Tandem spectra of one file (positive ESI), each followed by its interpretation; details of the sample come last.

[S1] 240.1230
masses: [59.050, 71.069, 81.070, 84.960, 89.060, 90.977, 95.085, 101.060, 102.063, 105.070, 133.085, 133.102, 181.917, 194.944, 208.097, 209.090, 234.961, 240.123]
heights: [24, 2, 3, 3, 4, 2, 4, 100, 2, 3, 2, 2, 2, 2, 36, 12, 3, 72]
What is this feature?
Likely formula C12H17NO4 ([M+H]+, ion C12H18NO4+). This scan alone may not settle the call. Observed at 25 s.
Peak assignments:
- m/z 240.123 C12H18NO4+ precursor
- m/z 208.097 C11H14NO3+ (loss of CH4O)
- m/z 101.060 C5H9O2+
- m/z 89.060 C4H9O2+
- m/z 59.050 C3H7O+
Ranked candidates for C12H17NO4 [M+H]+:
- 0.07 CN=CC1=C(O)CC(C)(C)C(C(=O)OC)C1=O
- 0.03 COC(=O)C1C(=O)C(C(C)=N)=C(O)CC1(C)C
- 0.90 none of these

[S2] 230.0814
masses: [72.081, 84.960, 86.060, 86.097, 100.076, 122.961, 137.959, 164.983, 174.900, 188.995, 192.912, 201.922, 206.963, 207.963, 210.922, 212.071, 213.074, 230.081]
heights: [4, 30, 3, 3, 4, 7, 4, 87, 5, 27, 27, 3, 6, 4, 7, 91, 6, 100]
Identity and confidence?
Tentative composition C13H12NO3+. This scan alone may not settle the call. Observed at 25 s.

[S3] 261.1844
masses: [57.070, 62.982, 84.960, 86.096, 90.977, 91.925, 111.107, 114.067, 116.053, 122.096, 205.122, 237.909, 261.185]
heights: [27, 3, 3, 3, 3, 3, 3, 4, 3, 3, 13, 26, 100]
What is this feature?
Precursor loses C4H8 to 205.122. Observed at 24 s.

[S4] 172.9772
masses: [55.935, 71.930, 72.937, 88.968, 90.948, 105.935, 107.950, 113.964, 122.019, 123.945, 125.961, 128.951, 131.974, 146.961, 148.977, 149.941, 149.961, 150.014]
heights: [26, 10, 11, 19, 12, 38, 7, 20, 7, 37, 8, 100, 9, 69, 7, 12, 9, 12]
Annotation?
Reads as inorganic or metal-containing ion. Observed at 19 s.

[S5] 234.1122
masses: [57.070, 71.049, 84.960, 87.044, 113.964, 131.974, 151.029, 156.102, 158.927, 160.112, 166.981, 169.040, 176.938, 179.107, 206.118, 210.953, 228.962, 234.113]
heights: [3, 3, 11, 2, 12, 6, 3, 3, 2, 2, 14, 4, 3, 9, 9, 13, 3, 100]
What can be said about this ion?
Ion formula C13H16NO3+; adduct and structure open. This ion alone may not settle the call. Observed at 23 s.

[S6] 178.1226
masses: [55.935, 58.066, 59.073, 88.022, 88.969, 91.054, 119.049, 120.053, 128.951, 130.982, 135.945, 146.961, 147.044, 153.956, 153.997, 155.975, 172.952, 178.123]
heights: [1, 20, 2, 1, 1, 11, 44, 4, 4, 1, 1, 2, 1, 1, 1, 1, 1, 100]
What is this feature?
Likely trimethyl(phenacyl)azanium, C[N+](C)(C)CC(=O)c1ccccc1 (C11H16NO, [M]+). This scan alone may not settle the call. Observed at 25 s.
Peak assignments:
- m/z 178.123 C11H16NO+ precursor
- m/z 119.049 C8H7O+ (loss of C3H9N)
- m/z 91.054 C7H7+ (loss of C4H9NO)
- m/z 58.066 C3H8N+ dimethyliminium
Ranked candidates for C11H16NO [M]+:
- 0.72 trimethyl(phenacyl)azanium, C[N+](C)(C)CC(=O)c1ccccc1
- 0.28 none of these

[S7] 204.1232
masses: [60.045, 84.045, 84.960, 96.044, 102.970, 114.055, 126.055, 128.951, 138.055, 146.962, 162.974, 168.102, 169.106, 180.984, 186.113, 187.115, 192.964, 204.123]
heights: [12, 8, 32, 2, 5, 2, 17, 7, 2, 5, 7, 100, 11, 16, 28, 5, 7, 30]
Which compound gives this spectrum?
Tentative composition C9H18NO4+. Likely class: Carboxylic acids and derivatives. This scan alone may not settle the call. Observed at 18 s.
Peak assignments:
- m/z 204.123 C9H18NO4+ precursor
- m/z 186.113 C9H16NO3+ (loss of H2O)
- m/z 168.102 C9H14NO2+ (loss of 2 H2O)
- m/z 126.055 C6H8NO2+ (loss of C3H10O2)
- m/z 84.045 C4H6NO+
- m/z 60.045 C2H6NO+

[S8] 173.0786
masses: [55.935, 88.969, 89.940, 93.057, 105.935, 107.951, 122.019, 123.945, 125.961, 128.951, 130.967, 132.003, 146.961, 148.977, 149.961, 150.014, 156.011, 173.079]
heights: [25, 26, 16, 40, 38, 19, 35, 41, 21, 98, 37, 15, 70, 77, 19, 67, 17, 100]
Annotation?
Tentative composition C6H14NaO4+. The call may need more than this one scan. Much of the strong signal is not assigned to this ion. Observed at 27 s.

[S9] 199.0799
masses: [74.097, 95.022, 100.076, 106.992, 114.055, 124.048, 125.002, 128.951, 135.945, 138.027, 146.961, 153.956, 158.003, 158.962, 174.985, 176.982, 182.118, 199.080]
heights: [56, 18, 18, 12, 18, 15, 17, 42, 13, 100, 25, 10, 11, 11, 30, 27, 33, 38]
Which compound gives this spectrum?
Tentative composition C5H12N4NaO3+. Observed at 22 s.

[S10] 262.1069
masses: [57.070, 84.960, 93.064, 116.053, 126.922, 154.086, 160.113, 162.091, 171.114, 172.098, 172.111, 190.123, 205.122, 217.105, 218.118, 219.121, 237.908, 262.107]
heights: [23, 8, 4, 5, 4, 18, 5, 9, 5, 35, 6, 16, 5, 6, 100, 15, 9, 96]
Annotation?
Likely formula C14H15NO4 ([M+H]+, ion C14H16NO4+). Observed at 21 s.
Peak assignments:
- m/z 262.107 C14H16NO4+ precursor
- m/z 218.118 C13H16NO2+ (loss of CO2)
- m/z 190.123 C12H16NO+ (loss of C2O3)
- m/z 162.091 C10H12NO+
- m/z 160.113 C11H14N+
- m/z 154.086 C8H12NO2+
- m/z 57.070 C4H9+
Ranked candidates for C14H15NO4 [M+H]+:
- 0.49 C=C1CCn2c1cc1c(c2=O)COC(=O)C1(O)CC
- 0.06 CCC1(C)C(=O)OCc2c1cc1n(c2=O)CCC1=O
- 0.45 none of these

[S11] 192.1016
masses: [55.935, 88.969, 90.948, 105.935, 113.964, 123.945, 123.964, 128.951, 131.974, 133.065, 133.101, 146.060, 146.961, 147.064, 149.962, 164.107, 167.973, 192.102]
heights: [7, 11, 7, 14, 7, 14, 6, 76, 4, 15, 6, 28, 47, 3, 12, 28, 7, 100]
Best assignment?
Ion formula C11H14NO2+; adduct and structure open. This ion alone may not settle the call. Observed at 20 s.

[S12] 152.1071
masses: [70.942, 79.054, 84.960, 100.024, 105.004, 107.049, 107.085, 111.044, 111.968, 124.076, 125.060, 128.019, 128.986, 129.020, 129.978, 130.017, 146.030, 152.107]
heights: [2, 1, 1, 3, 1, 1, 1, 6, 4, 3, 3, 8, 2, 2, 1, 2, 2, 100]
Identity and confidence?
Tentative composition C9H14NO+. This ion alone may not settle the call. Observed at 19 s.

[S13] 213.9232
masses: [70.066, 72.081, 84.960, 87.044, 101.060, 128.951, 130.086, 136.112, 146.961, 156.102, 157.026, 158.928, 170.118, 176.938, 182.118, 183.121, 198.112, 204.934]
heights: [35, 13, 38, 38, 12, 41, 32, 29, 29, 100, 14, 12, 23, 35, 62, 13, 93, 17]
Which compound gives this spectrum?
Reads as inorganic or metal-containing ion. This scan alone may not settle the call. Observed at 22 s.

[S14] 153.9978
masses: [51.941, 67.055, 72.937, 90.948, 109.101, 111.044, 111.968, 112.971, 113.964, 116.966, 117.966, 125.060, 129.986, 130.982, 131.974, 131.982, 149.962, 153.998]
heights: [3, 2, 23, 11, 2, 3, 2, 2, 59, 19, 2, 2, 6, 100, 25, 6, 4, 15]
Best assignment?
Reads as inorganic or metal-containing ion. Observed at 26 s.

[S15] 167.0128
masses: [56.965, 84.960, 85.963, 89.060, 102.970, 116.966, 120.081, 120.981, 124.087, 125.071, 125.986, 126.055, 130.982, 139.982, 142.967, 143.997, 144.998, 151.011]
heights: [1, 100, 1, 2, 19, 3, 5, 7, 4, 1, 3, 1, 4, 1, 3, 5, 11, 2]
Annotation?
Reads as inorganic or metal-containing ion. Observed at 27 s.

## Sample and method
Organism: Mus musculus
Instrument: Q Exactive
Preparation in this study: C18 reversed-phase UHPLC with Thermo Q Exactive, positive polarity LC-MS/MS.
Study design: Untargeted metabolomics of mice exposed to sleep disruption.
Run details: run type: standard; material: standard mix; strain: C57BL/6N; method: C18 reversed-phase UHPLC, positive mode, Q Exactive
Dataset: ONR MouseStudy
MassIVE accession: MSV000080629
